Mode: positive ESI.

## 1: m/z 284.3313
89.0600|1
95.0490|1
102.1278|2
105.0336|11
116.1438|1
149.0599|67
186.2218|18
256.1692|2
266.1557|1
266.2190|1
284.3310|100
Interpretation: Best ion formula, uncertain: C19H42N+. A better scan would help confirm this. RT = 600 s

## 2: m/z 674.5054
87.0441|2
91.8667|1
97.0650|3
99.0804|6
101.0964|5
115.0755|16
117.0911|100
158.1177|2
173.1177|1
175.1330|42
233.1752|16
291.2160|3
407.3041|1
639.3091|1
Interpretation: Assigned ions: 233.1752 C12H25O4+, 175.1330 C9H19O3+, 117.0911 C6H13O2+, 115.0755 C6H11O2+. Likely PPG (11), CC(O)COC(C)COC(C)COC(C)COC(C)COC(C)COC(C)COC(C)COC(C)COC(C)COC(C)CO (C33H68O12, [M+NH4]+). Class: Organooxygen compounds. Estimated probability 0.71. RT = 575 s.
Possible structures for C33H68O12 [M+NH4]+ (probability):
  71% PPG (11), CC(O)COC(C)COC(C)COC(C)COC(C)COC(C)COC(C)COC(C)COC(C)COC(C)COC(C)CO
  29% other

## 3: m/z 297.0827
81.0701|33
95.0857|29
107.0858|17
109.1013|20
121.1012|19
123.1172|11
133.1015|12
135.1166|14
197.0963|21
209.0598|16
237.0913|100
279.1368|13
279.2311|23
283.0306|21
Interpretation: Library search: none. No confident formula. Small ions: 95.0857 C7H11+, 81.0701 C6H9+. RT = 599 s

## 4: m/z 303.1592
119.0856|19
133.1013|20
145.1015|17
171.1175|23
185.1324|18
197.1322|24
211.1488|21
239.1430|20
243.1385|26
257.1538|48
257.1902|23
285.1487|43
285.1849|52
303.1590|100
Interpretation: Assigned ions: 285.1487 C18H21O3+, 257.1538 C17H21O2+. Composition C18H23O4+; not identified further. Estimated probability 1.00. RT = 560 s

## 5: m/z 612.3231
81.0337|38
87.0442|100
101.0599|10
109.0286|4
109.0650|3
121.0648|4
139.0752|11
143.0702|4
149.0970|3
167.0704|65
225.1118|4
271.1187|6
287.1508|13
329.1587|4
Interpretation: Likely formula C27H46O14 ([M+NH4]+, ion C27H50NO14+). Estimated probability 0.82. RT = 582 s

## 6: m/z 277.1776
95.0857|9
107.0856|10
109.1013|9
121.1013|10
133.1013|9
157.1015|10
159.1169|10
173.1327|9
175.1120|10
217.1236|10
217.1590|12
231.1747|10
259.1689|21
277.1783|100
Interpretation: Likely formula C15H26O3 ([M+Na]+, ion C15H26NaO3+). A better scan would help confirm this. Estimated probability 0.84. RT = 584 s

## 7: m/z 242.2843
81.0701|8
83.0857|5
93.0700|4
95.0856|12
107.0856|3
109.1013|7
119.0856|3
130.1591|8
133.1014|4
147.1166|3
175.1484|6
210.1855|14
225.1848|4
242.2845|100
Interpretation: Best ion formula, uncertain: C16H36N+. RT = 564 s

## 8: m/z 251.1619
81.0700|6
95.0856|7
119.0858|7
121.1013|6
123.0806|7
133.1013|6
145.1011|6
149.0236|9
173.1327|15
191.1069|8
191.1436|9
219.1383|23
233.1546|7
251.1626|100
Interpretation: Likely formula C13H24O3 ([M+Na]+, ion C13H24NaO3+). This ion alone may not settle the call. Estimated probability 0.93. RT = 577 s

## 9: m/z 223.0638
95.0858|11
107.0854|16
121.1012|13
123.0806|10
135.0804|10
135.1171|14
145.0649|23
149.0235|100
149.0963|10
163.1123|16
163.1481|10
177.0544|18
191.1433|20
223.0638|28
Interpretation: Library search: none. No confident formula. Small ions: 135.0804 C9H11O+, 107.0854 C8H11+, 95.0858 C7H11+. RT = 598 s

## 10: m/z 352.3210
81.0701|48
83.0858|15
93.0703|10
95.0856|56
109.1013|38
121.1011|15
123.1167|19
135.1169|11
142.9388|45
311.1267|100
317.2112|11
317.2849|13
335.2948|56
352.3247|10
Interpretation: Composition C22H42NO2+; not identified further. Estimated probability 0.99. RT = 595 s

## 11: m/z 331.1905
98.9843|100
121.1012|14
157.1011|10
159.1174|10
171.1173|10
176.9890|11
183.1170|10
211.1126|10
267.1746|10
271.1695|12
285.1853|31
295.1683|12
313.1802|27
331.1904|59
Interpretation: Composition C20H27O4+; not identified further. RT = 566 s

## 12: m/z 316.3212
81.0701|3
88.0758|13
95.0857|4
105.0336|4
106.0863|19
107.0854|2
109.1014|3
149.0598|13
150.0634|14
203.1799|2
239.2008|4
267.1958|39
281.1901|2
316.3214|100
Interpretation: Fragment formulas: 109.1014 C8H13+, 95.0857 C7H11+. Composition C19H42NO2+; not identified further. RT = 598 s

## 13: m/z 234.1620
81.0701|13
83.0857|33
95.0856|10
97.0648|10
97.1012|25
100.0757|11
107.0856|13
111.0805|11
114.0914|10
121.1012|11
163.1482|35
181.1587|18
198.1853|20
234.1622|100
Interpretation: Fragments: 198.1853 C12H24NO+, 121.1012 C9H13+, 107.0856 C8H11+, 97.1012 C7H13+, 83.0857 C6H11+, 81.0701 C6H9+. Best ion formula, uncertain: C12H25ClNO+. Estimated probability 0.79. RT = 591 s

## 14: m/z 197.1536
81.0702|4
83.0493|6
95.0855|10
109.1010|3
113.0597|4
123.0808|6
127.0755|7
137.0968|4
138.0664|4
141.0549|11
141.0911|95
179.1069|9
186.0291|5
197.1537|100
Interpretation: Likely formula C12H20O2 ([M+H]+, ion C12H21O2+). Estimated probability 0.89. RT = 597 s

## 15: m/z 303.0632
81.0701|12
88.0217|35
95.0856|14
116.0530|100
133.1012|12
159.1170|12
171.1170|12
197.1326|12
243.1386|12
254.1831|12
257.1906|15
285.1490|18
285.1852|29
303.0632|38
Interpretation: [M+Na]+ of C10H20N2OS3; best candidate, uncertain: S-(diethylcarbamothioylsulfanyl) N,N-diethylcarbamothioate, CCN(CC)C(=O)SSC(=S)N(CC)CC. This ion alone may not settle the call. Estimated probability 0.68. RT = 592 s

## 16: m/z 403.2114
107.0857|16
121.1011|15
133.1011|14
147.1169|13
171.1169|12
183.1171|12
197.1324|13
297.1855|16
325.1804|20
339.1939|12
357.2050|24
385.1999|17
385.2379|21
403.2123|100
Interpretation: Composition C23H31O6+; not identified further. Estimated probability 0.99. RT = 569 s

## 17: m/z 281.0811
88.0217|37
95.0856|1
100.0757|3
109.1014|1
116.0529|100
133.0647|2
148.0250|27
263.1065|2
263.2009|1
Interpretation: Fragments: 148.0250 C5H10NS2+, 116.0529 C5H10NS+, 88.0217 C3H6NS+. Likely S-(diethylcarbamothioylsulfanyl) N,N-diethylcarbamothioate, CCN(CC)C(=O)SSC(=S)N(CC)CC (C10H20N2OS3, [M+H]+). Estimated probability 0.73. RT = 592 s.
Possible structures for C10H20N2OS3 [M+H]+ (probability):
  73% S-(diethylcarbamothioylsulfanyl) N,N-diethylcarbamothioate, CCN(CC)C(=O)SSC(=S)N(CC)CC
  27% other

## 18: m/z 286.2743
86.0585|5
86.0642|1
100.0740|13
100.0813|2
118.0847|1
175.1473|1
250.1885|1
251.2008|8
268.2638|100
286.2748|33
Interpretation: Composition C17H36NO2+; not identified further. A better scan would help confirm this. Estimated probability 0.98. RT = 574 s

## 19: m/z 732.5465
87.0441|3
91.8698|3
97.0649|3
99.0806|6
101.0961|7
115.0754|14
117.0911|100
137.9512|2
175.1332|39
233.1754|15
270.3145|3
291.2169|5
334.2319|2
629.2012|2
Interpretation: Likely PPG (12), CC(O)COC(C)COC(C)COC(C)COC(C)COC(C)COC(C)COC(C)COC(C)COC(C)COC(C)COC(C)CO (C36H74O13, [M+NH4]+). Estimated probability 0.89. RT = 593 s.
Possible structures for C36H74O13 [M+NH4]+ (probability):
  89% PPG (12), CC(O)COC(C)COC(C)COC(C)COC(C)COC(C)COC(C)COC(C)COC(C)COC(C)COC(C)COC(C)CO
  11% other

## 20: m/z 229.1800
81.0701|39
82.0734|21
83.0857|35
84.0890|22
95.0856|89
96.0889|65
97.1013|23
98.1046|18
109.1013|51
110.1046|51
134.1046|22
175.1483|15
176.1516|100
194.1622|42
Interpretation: Likely formula C13H24O3 ([M+H]+, ion C13H25O3+). Much of the strong signal is not assigned to this ion. RT = 565 s

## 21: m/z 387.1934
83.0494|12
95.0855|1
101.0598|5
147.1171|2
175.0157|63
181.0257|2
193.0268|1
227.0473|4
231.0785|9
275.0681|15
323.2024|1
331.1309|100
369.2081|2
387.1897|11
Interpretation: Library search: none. Candidate ion formulas, none certain: C19H32O6P+ 0.60; C24H28NaO3+ 0.09. Precursor loses C4H8 to 331.1309. Small ions: 101.0598 C5H9O2+, 83.0494 C5H7O+. RT = 576 s

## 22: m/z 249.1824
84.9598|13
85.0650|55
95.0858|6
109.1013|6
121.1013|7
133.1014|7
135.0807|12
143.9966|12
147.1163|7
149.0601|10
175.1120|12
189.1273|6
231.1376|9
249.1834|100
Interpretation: Best ion formula, uncertain: C14H26NaO2+. A better scan would help confirm this. Estimated probability 0.74. RT = 585 s

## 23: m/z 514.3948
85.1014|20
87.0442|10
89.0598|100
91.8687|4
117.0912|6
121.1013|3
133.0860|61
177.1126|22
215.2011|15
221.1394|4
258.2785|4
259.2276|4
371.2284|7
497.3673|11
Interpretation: Fragment formulas: 133.0860 C6H13O3+, 89.0598 C4H9O2+. [M+NH4]+ of C25H52O9; best candidate, uncertain: CCCCCCCCCOCCOCCOCCOCCOCCOCCOCCOCCO. Estimated probability 0.64. RT = 602 s.
Possible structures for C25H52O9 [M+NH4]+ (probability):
  64% CCCCCCCCCOCCOCCOCCOCCOCCOCCOCCOCCO
  36% other

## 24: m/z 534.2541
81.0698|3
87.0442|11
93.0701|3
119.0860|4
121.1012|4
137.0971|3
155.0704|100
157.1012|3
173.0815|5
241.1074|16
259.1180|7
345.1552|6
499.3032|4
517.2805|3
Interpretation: [M+NH4]+ of C24H36O12; best candidate, uncertain: CC1CC(=O)OC(C)CC(=O)OC(C)CC(=O)OC(C)CC(=O)OC(C)CC(=O)OC(C)CC(=O)O1. Estimated probability 0.58. RT = 591 s.
Possible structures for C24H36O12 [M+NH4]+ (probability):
  58% CC1CC(=O)OC(C)CC(=O)OC(C)CC(=O)OC(C)CC(=O)OC(C)CC(=O)OC(C)CC(=O)O1
  9% CCC1OC(=O)C(CC)OC(=O)C(CC)OC(=O)C(CC)OC(=O)C(CC)OC(=O)C(CC)OC1=O
  33% other

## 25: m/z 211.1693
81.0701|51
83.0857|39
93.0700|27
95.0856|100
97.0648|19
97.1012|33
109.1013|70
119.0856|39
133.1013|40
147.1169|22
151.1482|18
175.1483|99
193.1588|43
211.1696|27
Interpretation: Peaks explained: 175.1483 C13H19+, 109.1013 C8H13+, 95.0856 C7H11+. Probably FA 13:1;O, C13H24O3, as [M+H-H2O]+. Estimated probability 0.72. RT = 563 s

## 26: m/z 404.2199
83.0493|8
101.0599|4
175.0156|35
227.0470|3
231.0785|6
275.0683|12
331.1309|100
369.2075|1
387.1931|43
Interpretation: Reads as metal adduct ion. Estimated probability 0.57. RT = 575 s

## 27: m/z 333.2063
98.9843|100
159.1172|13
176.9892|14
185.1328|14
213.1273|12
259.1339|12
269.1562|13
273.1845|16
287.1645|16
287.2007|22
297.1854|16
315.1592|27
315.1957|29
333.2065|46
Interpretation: Peaks explained: 315.1957 C20H27O3+, 297.1854 C20H25O2+, 287.2007 C19H27O2+, 287.1645 C18H23O3+. Composition C20H29O4+; not identified further. Estimated probability 1.00. RT = 559 s

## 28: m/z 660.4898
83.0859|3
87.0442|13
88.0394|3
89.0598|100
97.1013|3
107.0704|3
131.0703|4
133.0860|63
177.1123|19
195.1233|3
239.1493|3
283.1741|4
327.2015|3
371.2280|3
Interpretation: Likely formula C32H66O12 ([M+NH4]+, ion C32H70NO12+). Estimated probability 0.86. RT = 601 s

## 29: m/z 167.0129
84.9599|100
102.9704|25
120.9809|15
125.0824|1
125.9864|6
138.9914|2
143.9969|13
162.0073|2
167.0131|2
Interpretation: Reads as inorganic or metal-containing ion. Estimated probability 0.80. RT = 572 s

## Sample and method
Mass spectrometer: Q Exactive
Method: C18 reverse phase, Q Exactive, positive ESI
Run type: pooled QC
Data set: Lab ETNP 2017 and 2018
Repository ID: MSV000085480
